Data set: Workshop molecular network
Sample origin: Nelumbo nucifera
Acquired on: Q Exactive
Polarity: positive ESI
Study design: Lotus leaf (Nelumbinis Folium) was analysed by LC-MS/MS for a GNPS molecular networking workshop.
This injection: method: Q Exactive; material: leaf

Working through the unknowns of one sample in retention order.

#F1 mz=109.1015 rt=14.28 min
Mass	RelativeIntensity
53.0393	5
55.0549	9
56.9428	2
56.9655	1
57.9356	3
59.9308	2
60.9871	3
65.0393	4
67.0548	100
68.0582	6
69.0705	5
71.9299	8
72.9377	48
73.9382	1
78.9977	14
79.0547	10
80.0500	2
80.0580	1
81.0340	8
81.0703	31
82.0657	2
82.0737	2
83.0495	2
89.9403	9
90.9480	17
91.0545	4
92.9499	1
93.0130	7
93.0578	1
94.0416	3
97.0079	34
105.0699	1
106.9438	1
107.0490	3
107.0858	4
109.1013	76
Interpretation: Neutral losses: C2H4 to 81.0703, C3H6 to 67.0548. Peaks explained: 81.0703 C6H9+, 67.0548 C5H7+. Tentative composition C8H13+.

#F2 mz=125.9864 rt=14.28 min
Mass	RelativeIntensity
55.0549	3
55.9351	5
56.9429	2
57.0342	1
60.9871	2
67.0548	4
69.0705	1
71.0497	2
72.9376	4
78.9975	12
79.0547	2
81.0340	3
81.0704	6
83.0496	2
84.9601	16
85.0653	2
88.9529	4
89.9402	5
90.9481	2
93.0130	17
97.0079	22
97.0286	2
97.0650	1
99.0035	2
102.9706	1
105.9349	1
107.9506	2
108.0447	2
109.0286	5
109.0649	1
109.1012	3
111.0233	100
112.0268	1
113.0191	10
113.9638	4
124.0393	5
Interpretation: Reads as calcium adduct ion (CaC3H4NO2+).

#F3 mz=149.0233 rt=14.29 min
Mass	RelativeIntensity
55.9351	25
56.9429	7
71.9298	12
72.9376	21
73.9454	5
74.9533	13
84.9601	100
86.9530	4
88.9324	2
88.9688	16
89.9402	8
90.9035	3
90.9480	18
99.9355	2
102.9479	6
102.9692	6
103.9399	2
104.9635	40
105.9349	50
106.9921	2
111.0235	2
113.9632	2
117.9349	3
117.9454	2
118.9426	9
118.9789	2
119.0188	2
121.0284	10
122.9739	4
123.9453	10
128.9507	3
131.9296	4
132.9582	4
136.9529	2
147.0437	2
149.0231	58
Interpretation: Likely inorganic or metal-containing ion.

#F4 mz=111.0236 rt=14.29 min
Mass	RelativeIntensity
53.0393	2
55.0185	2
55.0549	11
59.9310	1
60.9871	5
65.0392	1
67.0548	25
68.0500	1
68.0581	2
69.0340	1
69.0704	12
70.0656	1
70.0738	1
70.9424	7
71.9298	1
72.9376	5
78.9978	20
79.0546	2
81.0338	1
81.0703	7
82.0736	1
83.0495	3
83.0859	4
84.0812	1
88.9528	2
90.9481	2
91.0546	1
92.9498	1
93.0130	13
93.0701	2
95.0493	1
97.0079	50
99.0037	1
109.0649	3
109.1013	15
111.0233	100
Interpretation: Neutral losses: H2O to 93.0130, CH4O to 78.9978.

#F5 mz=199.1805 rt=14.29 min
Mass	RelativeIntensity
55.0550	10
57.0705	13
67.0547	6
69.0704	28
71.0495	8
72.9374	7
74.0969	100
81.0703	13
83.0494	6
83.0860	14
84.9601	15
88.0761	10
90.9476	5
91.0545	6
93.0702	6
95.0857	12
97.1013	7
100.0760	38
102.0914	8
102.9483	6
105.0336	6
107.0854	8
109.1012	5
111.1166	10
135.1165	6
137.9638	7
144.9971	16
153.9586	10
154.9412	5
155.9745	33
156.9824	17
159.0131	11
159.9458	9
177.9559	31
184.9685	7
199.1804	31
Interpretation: Peaks explained: 100.0760 C5H10NO+, 74.0969 C4H12N+, 69.0704 C5H9+. Tentative composition C11H23N2O+.

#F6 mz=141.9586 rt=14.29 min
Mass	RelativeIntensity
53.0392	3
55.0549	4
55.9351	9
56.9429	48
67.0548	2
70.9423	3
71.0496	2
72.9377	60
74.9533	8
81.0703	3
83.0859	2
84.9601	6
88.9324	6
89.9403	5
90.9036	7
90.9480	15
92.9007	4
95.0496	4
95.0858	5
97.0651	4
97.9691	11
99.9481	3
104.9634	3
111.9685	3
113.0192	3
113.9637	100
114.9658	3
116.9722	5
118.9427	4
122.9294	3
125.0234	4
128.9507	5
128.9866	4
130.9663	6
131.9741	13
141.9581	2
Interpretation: Likely inorganic or metal-containing ion.

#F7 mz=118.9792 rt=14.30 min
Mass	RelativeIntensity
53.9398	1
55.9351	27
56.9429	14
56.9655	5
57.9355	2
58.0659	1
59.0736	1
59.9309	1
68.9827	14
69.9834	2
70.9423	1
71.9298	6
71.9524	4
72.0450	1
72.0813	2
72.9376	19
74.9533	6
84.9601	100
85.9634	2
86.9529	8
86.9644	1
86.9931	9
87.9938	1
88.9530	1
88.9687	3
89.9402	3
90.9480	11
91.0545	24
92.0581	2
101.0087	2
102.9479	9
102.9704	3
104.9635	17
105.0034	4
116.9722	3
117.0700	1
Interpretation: Likely inorganic or metal-containing ion.

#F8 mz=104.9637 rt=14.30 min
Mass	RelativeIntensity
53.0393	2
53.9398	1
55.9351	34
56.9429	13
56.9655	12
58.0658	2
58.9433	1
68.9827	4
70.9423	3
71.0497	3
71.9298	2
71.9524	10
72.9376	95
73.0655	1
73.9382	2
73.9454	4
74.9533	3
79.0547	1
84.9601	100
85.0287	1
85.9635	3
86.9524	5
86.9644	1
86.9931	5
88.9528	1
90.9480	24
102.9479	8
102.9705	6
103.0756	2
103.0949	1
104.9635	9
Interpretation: Likely inorganic or metal-containing ion.

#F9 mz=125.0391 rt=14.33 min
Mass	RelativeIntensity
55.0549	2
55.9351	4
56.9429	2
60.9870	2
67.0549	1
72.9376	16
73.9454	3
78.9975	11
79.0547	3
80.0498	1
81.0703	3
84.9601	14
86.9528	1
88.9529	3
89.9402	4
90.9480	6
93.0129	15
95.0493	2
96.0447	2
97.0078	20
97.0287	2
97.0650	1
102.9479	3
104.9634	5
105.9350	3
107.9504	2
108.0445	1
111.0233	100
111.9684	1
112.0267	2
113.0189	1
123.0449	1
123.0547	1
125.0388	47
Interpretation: Neutral losses: C2H4 to 97.0078, CH4O to 93.0129, C2H6O to 78.9975.

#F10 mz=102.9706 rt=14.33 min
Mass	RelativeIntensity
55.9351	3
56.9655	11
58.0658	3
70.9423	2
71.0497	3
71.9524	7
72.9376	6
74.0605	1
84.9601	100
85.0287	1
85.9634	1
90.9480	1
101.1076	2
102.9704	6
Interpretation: Likely inorganic or metal-containing ion.

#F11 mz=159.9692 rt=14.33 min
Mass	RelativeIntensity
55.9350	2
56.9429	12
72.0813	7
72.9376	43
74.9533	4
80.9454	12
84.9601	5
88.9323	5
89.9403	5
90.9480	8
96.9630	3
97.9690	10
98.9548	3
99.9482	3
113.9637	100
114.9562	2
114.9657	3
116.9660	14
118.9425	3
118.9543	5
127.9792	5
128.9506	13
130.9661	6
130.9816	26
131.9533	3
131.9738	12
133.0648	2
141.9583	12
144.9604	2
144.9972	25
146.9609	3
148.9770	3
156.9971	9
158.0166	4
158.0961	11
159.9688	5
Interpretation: Likely inorganic or metal-containing ion.

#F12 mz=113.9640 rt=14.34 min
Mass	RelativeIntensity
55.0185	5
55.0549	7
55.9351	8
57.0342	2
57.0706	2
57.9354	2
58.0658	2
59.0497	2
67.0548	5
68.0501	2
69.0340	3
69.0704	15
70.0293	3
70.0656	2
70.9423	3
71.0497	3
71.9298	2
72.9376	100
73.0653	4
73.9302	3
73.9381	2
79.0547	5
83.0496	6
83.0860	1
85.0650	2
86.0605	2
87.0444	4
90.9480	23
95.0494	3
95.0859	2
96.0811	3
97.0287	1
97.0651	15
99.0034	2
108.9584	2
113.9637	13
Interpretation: Reads as iron adduct ion (FeC2H4NO+).

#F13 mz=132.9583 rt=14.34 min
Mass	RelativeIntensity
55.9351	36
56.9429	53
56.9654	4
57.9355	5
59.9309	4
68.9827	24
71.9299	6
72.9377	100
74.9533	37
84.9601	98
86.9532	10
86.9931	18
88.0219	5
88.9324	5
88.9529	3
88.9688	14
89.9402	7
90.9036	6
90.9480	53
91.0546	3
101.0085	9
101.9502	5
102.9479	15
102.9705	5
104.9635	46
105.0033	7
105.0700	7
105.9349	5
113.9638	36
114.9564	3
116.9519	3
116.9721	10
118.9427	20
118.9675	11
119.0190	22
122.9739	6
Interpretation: Likely inorganic or metal-containing ion.

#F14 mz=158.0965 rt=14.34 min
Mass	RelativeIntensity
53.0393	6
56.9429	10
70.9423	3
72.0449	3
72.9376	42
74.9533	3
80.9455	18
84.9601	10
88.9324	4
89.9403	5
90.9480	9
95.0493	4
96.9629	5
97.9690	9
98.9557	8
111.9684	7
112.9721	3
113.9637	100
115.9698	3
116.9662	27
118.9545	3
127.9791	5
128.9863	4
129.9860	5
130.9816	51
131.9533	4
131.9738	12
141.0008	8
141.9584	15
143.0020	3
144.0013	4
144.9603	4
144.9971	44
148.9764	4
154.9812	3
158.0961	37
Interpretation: Likely inorganic or metal-containing ion.

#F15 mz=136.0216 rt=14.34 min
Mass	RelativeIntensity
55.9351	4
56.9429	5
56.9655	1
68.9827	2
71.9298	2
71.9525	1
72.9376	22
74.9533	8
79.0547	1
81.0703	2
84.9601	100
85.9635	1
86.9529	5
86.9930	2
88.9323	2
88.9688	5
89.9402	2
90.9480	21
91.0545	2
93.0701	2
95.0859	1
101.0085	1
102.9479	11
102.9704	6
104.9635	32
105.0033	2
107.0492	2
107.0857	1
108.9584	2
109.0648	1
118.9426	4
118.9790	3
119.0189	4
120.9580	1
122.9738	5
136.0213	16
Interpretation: Likely inorganic or metal-containing ion.

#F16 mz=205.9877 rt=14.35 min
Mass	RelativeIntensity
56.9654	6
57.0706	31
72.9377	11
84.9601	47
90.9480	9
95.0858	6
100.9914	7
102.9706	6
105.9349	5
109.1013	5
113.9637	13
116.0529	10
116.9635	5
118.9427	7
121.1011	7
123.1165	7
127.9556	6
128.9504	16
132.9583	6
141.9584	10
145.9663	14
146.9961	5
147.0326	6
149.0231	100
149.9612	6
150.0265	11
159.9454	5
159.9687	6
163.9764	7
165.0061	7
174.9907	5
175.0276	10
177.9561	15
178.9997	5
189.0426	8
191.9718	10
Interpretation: Neutral losses: C2H4 to 177.9561, C2H4O2 to 145.9663.
